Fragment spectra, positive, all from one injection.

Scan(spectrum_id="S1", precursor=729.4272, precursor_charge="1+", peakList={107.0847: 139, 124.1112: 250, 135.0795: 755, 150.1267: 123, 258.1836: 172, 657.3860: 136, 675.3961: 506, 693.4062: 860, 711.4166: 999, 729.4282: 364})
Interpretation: C40H61N2O10+; most likely C40H60N2O10 as [M+H]+. No structure assigned. Confidence 0.84. Retention time: 278 s.

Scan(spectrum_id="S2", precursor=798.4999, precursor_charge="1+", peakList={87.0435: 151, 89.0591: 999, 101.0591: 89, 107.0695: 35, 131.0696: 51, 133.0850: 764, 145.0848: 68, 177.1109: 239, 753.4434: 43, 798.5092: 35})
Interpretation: Ion formula probably C35H76NO18+. Confidence 0.65. Retention time: 276 s.
Possible structures for C35H72O18 [M+NH4]+ (probability): COCCOCCOCCOCCOCCOCCOCCOCCOCCOCCOCCOCCOCCOCCOCCOCCOCCO: 17%; OCCOCCOCCOCCOCCOCCOCCOCCOCCCOCCOCCOCCOCCOCCOCCOCCOCCO (in silico): 4%; other: 79%

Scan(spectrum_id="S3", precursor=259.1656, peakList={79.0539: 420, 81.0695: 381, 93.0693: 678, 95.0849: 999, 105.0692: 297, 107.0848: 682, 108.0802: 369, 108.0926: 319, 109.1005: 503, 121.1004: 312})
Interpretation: Ion formula probably C15H24NaO2+. Another ion of the same compound would help confirm this. Confidence 0.50. Retention time: 277 s.

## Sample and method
Source given for the study: environmental samples
MS platform: Q Exactive
Preparation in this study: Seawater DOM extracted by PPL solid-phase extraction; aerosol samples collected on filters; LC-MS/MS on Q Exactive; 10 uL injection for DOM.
Bloom: 2
Material: sea spray aerosol
Setting: BEAST 2018 mesocosm experiment
Time: time point A
Project: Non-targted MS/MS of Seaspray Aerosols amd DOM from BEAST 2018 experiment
